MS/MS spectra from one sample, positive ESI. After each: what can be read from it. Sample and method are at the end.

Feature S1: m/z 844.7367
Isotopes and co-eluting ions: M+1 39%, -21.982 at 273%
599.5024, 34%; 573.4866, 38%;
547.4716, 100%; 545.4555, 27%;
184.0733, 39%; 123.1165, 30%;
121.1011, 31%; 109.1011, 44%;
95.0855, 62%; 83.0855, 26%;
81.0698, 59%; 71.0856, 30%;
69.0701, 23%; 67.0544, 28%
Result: Fragments with one fitting formula: 123.1165 C9H15+, 121.1011 C9H13+, 109.1011 C8H13+, 95.0855 C7H11+, 83.0855 C6H11+, 81.0698 C6H9+, 71.0856 C5H11+, 69.0701 C5H9+, 67.0544 C5H7+. Elutes at 24.1 min. Collision energy 27.5.

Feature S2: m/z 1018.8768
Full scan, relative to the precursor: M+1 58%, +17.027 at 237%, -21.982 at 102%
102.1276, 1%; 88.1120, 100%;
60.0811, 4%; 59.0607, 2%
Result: Ion formula probably C66H116NO6+. (p = 0.64). Elutes at 24.1 min. Collision energy 27.5.

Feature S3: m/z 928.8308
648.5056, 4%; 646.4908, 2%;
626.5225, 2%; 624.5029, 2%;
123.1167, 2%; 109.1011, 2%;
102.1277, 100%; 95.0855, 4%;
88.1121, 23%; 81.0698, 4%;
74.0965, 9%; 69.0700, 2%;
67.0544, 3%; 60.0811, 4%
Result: Ion formula probably C59H110NO6+. A better scan would help confirm this. (p = 0.80) The spectrum may be mixed. Elutes at 23.8 min. Collision energy 27.5.

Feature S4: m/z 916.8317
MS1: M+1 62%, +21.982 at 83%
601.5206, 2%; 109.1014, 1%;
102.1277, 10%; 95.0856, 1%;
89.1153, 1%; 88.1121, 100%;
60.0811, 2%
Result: Ion formula probably C58H110NO6+. (p = 0.83). Elutes at 23.8 min. Collision energy 27.5.

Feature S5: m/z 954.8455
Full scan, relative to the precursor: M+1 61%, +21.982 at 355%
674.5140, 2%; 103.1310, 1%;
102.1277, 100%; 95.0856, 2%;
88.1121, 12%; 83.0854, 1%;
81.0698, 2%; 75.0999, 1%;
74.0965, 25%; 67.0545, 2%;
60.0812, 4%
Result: Ion formula probably C61H112NO6+. (p = 0.77). Elutes at 23.8 min. Collision energy 27.5.

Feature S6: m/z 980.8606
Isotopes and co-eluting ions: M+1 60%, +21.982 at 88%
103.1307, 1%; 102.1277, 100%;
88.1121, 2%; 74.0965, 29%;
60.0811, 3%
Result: Ion formula probably C63H114NO6+. (p = 0.81). Elutes at 24.0 min. Collision energy 27.5.

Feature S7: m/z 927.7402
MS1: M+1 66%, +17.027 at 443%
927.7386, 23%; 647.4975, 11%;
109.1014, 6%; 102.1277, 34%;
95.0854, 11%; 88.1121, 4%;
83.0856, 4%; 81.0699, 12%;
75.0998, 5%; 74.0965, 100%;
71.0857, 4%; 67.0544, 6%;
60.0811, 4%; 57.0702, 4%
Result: Ion formula probably C59H100NaO6+. Much of the strong signal is not assigned to this ion. Elutes at 23.8 min. Collision energy 27.5.

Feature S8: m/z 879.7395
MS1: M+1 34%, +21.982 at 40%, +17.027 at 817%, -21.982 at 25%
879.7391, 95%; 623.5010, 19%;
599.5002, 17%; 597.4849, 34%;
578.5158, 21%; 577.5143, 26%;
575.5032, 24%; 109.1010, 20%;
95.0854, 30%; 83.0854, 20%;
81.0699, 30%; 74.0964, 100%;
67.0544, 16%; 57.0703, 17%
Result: The ion is C55H100NaO6+. Class: Glycerolipids. (p = 0.92). Elutes at 24.2 min. Collision energy 27.5.
Assigned peaks: 57.0703 C4H9+; 67.0544 C5H7+; 81.0699 C6H9+; 83.0854 C6H11+; 95.0854 C7H11+; 109.1010 C8H13+; 575.5032 C37H67O4+; 577.5143 C35H70NaO4+; 623.5010 C39H68NaO4+; 879.7391 C55H100NaO6+ precursor

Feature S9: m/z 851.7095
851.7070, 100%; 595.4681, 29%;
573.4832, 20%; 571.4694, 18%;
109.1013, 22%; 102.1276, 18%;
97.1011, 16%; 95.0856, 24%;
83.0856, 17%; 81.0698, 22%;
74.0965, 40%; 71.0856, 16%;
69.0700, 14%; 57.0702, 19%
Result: The ion is C53H96NaO6+. Class: Glycerolipids. Another ion of the same compound would help confirm this. (p = 0.97). Elutes at 24.0 min. Collision energy 27.5.
Assigned peaks: 57.0702 C4H9+; 69.0700 C5H9+; 71.0856 C5H11+; 81.0698 C6H9+; 83.0856 C6H11+; 95.0856 C7H11+; 97.1011 C7H13+; 109.1013 C8H13+; 573.4832 C35H66NaO4+; 595.4681 C37H64NaO4+; 851.7070 C53H96NaO6+ precursor

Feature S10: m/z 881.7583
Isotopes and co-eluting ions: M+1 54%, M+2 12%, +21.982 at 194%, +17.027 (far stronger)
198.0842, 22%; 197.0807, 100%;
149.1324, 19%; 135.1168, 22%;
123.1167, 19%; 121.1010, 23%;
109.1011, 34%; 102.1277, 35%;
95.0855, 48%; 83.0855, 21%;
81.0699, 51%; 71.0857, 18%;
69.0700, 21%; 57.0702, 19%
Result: Likely formula C57H100O6 ([M+H]+, ion C57H101O6+). (p = 0.86). Elutes at 24.1 min. Collision energy 27.5.
Assigned peaks: 57.0702 C4H9+; 69.0700 C5H9+; 71.0857 C5H11+; 81.0699 C6H9+; 83.0855 C6H11+; 95.0855 C7H11+; 109.1011 C8H13+; 121.1010 C9H13+; 123.1167 C9H15+; 135.1168 C10H15+; 149.1324 C11H17+; 197.0807 C10H13O4+

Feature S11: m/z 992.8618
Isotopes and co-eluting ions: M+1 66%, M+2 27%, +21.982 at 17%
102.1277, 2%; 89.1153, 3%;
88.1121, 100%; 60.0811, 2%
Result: Ion formula probably C64H114NO6+. (p = 0.61). Elutes at 23.8 min. Collision energy 27.5.

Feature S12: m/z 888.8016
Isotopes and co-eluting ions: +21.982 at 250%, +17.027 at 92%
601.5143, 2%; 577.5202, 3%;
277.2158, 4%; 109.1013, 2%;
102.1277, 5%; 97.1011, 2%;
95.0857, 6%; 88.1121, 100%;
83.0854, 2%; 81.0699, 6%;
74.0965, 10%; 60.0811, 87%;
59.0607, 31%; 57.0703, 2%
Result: Ion formula probably C56H106NO6+. A better scan would help confirm this. (p = 0.82). Elutes at 23.8 min. Collision energy 27.5.
Assigned peaks: 81.0699 C6H9+; 95.0857 C7H11+; 277.2158 C18H29O2+

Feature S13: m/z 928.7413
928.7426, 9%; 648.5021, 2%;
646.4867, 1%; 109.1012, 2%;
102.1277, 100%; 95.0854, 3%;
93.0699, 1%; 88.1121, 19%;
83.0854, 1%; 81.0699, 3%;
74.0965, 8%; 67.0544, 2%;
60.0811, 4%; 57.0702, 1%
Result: Fragments with one fitting formula: 102.1277 C6H16N+, 88.1121 C5H14N+, 74.0965 C4H12N+. The spectrum may be mixed. Elutes at 23.8 min. Collision energy 27.5.

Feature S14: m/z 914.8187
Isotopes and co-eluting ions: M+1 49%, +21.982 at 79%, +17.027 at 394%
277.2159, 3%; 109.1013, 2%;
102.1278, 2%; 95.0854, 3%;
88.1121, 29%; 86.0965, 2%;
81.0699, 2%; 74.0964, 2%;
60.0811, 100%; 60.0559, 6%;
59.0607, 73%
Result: Ion formula probably C58H108NO6+. A better scan would help confirm this. (p = 0.79). Elutes at 23.9 min. Collision energy 27.5.

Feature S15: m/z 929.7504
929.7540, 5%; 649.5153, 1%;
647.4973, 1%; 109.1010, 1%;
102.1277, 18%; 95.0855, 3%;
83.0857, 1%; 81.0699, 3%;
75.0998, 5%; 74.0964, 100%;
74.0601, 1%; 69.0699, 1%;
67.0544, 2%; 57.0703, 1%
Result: Ion formula probably C59H102NaO6+. Much of the strong signal is not assigned to this ion. The spectrum may be mixed. Elutes at 24.0 min. Collision energy 27.5.

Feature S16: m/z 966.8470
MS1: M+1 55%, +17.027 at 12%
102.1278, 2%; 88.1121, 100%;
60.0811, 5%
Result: Ion formula probably C62H112NO6+. A better scan would help confirm this. (p = 0.82). Elutes at 23.8 min. Collision energy 27.5.

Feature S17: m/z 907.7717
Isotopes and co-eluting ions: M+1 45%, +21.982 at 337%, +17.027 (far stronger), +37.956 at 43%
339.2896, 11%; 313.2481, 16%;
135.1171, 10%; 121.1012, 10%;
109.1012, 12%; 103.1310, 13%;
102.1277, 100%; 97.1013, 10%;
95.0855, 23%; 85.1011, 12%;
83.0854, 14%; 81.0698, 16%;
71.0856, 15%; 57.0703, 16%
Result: Ion formula probably C59H103O6+. Another ion of the same compound would help confirm this. (p = 0.65). Elutes at 24.1 min. Collision energy 27.5.
Assigned peaks: 57.0703 C4H9+; 71.0856 C5H11+; 81.0698 C6H9+; 83.0854 C6H11+; 85.1011 C6H13+; 95.0855 C7H11+; 97.1013 C7H13+; 109.1012 C8H13+; 121.1012 C9H13+; 135.1171 C10H15+; 339.2896 C21H39O3+

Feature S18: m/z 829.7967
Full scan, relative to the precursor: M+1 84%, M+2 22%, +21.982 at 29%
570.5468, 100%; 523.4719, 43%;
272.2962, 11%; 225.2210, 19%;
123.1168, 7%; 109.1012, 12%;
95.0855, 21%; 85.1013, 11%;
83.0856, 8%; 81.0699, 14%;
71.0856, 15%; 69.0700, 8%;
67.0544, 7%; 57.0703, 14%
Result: Fragments with one fitting formula: 123.1168 C9H15+, 109.1012 C8H13+, 95.0855 C7H11+, 85.1013 C6H13+, 83.0856 C6H11+, 81.0699 C6H9+, 71.0856 C5H11+, 69.0700 C5H9+, 67.0544 C5H7+, 57.0703 C4H9+. Elutes at 24.1 min. Collision energy 27.5.

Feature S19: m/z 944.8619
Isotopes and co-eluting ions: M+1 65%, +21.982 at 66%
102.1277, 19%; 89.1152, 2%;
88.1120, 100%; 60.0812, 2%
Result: Ion formula probably C60H114NO6+. A better scan would help confirm this. (p = 0.90). Elutes at 24.1 min. Collision energy 27.5.

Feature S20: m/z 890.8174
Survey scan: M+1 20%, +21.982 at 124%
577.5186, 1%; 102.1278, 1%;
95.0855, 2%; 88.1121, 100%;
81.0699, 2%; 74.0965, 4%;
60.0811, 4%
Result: Ion formula probably C56H108NO6+. Class: Glycerolipids. (p = 0.84). Elutes at 24.0 min. Collision energy 27.5.

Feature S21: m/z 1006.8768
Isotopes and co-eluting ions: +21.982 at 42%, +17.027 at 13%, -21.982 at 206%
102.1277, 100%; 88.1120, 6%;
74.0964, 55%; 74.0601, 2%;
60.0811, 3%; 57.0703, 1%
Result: Ion formula probably C65H116NO6+. (p = 0.79). Elutes at 24.1 min. Collision energy 27.5.

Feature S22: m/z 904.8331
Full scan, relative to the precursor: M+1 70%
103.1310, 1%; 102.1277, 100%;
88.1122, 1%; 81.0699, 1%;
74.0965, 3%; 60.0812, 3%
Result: Ion formula probably C57H110NO6+. (p = 0.86). Elutes at 23.8 min. Collision energy 27.5.

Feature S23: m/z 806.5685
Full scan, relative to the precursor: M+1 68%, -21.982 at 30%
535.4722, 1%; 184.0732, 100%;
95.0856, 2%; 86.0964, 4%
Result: The ion is C46H81NO8P+. (p = 0.97). Elutes at 24.1 min. Collision energy 27.5.
Assigned peaks: 86.0964 C5H12N+

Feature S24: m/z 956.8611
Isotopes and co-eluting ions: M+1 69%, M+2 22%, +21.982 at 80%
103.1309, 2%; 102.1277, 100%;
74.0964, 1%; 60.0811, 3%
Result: Ion formula probably C61H114NO6+. A better scan would help confirm this. (p = 0.87). Elutes at 23.8 min. Collision energy 27.5.

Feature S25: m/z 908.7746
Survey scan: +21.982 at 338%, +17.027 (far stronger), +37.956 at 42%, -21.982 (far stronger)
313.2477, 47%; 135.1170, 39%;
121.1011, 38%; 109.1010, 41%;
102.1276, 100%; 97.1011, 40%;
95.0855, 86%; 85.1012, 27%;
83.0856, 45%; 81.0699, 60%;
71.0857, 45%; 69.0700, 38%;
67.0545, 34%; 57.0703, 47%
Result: Fragments with one fitting formula: 135.1170 C10H15+, 121.1011 C9H13+, 109.1010 C8H13+, 102.1276 C6H16N+, 97.1011 C7H13+, 95.0855 C7H11+, 85.1012 C6H13+, 83.0856 C6H11+, 81.0699 C6H9+, 71.0857 C5H11+, 69.0700 C5H9+, 67.0545 C5H7+, 57.0703 C4H9+. Elutes at 24.1 min. Collision energy 27.5.

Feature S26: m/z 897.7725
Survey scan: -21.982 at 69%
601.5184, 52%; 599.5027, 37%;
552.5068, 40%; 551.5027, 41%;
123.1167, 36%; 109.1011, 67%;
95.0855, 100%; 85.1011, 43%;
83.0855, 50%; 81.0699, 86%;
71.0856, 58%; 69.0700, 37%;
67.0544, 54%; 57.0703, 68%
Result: Ion formula probably C57H102NO6+. Elutes at 24.1 min. Collision energy 27.5.

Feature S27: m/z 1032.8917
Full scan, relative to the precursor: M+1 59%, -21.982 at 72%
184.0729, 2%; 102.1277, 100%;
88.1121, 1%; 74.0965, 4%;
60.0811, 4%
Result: Ion formula probably C67H118NO6+. Class: Glycerolipids. (p = 0.81). Elutes at 24.1 min. Collision energy 27.5.

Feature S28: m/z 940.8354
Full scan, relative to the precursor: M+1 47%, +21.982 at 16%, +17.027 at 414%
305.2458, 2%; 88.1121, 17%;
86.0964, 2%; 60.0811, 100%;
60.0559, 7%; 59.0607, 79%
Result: Ion formula probably C60H110NO6+. (p = 0.61). Elutes at 23.9 min. Collision energy 27.5.

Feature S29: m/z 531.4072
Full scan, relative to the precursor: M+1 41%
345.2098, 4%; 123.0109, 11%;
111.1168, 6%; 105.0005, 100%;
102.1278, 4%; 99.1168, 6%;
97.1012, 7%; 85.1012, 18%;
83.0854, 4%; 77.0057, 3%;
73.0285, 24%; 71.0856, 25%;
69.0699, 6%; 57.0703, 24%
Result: Likely CCCCCCCCCCCCOC(=O)CCSCCC(=O)OCCCCCCC(O)CCCCC or a close isomer (C30H58O5S, [M+H]+). (p = 0.86). Elutes at 23.8 min. Collision energy 27.5.
Assigned peaks: 57.0703 C4H9+; 69.0699 C5H9+; 71.0856 C5H11+; 73.0285 C3H5O2+; 85.1012 C6H13+; 97.1012 C7H13+; 99.1168 C7H15+; 105.0005 C3H5O2S+; 111.1168 C8H15+; 123.0109 C3H7O3S+; 345.2098 C18H33O4S+
Ranked candidates for C30H58O5S [M+H]+: Didodecyl 3,3'-sulphinylbispropionate, CCCCCCCCCCCCOC(=O)CC[S+]([O-])CCC(=O)OCCCCCCCCCCCC (30%); CCCCCCCCCCCCOC(=O)CCSCCC(=O)OCCCCCCC(O)CCCCC (5%); CCCCCCCCCCCCOC(=O)CCSCC(O)C(=O)OCCCCCCCCCCCC (4%); CC(C)CCCCCCCCCOC(=O)CC[S+]([O-])CCC(=O)OCCCCCCCCCC(C)C (in silico) (3%); CCCCCCCCCCCCOC(=O)CCSCCC(=O)OCCCCCCCCCCCCO (in silico) (3%); none of these (55%)

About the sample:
MS platform: Thermo Q Exactive Orbitrap
Method: positive mode
Run type: pooled QC
Sample metadata: genotype: WT; sample source: Heart; chromatography: Reversed phase; Imtakt Cadenza CD-C18 (150 x 2.1mm, 3um); treatment: High Fat Diet
Dataset: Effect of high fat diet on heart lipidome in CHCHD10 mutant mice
